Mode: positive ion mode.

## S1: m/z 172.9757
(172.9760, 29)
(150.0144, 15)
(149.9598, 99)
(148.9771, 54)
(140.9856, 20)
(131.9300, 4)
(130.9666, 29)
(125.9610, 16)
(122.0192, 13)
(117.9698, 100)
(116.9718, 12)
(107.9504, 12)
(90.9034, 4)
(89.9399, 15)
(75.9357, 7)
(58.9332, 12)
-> Likely inorganic or metal-containing ion. Retention time: 15 s.

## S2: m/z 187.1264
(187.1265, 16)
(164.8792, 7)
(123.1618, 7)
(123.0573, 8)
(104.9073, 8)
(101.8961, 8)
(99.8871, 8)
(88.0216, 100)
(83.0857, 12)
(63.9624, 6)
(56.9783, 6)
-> Formula candidates: C9H19N2S+, score 0.24. Retention time: 144 s.

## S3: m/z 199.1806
(199.1807, 31) = C11H23N2O+ (precursor)
(176.9811, 24)
(146.9612, 9)
(134.9729, 8)
(128.9509, 25)
(125.0023, 40)
(117.9598, 7)
(116.9619, 20)
(106.9919, 13)
(100.0757, 31) = C5H10NO+ (C6H13N lost)
(95.9391, 5)
(74.0967, 100) = C4H12N+ (C7H11NO lost)
(72.0449, 5) = C3H6NO+ (C8H17N lost)
-> Ion formula probably C11H23N2O+. Retention time: 154 s.
Chance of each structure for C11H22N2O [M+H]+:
3-cyclohexyl-1,1-diethylurea, CCN(CC)C(=O)NC1CCCCC1, p=0.20
not listed, p=0.80

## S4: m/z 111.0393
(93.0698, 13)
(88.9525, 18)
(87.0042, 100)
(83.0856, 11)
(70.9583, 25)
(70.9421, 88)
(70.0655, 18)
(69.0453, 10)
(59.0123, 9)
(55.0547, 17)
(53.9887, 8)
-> No annotation. Retention time: 208 s.

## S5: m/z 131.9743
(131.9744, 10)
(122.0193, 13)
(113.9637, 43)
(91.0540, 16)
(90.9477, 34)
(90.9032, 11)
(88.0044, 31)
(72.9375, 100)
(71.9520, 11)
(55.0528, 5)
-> Likely inorganic or metal-containing ion. Retention time: 268 s.

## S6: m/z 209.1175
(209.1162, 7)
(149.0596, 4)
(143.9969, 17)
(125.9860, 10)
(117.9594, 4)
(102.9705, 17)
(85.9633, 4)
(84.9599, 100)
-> Ion formula probably C12H17O3+. This spectrum alone may not be enough to confirm it. Some main peaks are unassigned, so the spectrum may be mixed. Retention time: 312 s.

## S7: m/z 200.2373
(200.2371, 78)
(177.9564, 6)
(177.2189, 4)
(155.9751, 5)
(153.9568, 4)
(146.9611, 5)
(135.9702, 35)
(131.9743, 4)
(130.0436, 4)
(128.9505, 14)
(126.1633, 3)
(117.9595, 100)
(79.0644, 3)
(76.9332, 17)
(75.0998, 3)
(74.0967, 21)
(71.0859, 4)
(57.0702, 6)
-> Ion formula probably C13H30N+. Some main peaks are unassigned, so the spectrum may be mixed. Retention time: 315 s.

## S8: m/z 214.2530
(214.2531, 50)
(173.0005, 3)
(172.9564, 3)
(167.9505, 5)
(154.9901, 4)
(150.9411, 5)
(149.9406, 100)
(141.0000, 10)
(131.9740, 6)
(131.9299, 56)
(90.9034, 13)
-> Ion formula probably C14H32N+. Some main peaks are unassigned, so the spectrum may be mixed. Retention time: 324 s.

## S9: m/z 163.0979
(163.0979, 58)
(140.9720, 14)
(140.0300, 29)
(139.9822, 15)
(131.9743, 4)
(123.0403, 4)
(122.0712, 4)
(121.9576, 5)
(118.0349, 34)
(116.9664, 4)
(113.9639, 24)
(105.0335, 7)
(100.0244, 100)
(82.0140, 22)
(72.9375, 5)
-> Ion formula probably C8H11N4+. This spectrum alone may not be enough to confirm it. Some main peaks are unassigned, so the spectrum may be mixed. Retention time: 346 s.

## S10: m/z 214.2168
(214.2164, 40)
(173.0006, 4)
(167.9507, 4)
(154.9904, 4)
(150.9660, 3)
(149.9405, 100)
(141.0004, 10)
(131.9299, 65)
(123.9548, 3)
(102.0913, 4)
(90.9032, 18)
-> Likely inorganic or metal-containing ion. Retention time: 376 s.

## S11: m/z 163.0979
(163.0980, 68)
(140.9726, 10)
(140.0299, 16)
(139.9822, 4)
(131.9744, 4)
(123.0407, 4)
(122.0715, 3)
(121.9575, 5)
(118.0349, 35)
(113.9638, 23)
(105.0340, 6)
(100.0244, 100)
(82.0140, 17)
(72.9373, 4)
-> Ion formula probably C8H11N4+. This spectrum alone may not be enough to confirm it. Some main peaks are unassigned, so the spectrum may be mixed. Retention time: 379 s.

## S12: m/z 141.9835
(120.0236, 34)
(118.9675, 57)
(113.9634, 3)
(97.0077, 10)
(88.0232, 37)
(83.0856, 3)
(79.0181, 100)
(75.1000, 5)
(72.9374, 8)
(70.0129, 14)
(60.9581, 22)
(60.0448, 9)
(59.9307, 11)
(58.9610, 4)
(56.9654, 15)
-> No confident match or formula. Retention time: 381 s.

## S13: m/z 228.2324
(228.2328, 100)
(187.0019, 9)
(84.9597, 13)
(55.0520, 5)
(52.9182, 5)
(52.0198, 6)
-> Composition C14H30NO+; not identified further. A better scan would help confirm this. Retention time: 405 s.

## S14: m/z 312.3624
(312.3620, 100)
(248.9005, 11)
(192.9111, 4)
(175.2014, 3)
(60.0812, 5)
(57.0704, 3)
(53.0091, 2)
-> Unassigned. Retention time: 469 s.

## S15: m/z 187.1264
(187.1252, 50) = C9H19N2S+ (precursor)
(184.9979, 7)
(169.2032, 6)
(169.1025, 8)
(163.9882, 8)
(122.9643, 31)
(88.0216, 100) = C3H6NS+ (C6H13N lost)
(83.0856, 10) = C6H11+ (C3H8N2S lost)
-> Ion formula probably C9H19N2S+. This spectrum alone may not be enough to confirm it. Retention time: 490 s.
Chance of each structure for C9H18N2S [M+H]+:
3-cyclohexyl-1,1-dimethylthiourea, CN(C)C(=S)NC1CCCCC1, p=0.38
not listed, p=0.62

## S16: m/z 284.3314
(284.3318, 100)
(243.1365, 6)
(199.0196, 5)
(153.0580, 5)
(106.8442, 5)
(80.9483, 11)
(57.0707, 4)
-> Composition C19H42N+; not identified further. A better scan would help confirm this. Retention time: 495 s.

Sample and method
Acquired on: Q Exactive
Sample: method: C18 reversed-phase UHPLC, Q Exactive, LC-MS/MS; run type: blank
Dataset: ONR - Primary - Standards
Accession: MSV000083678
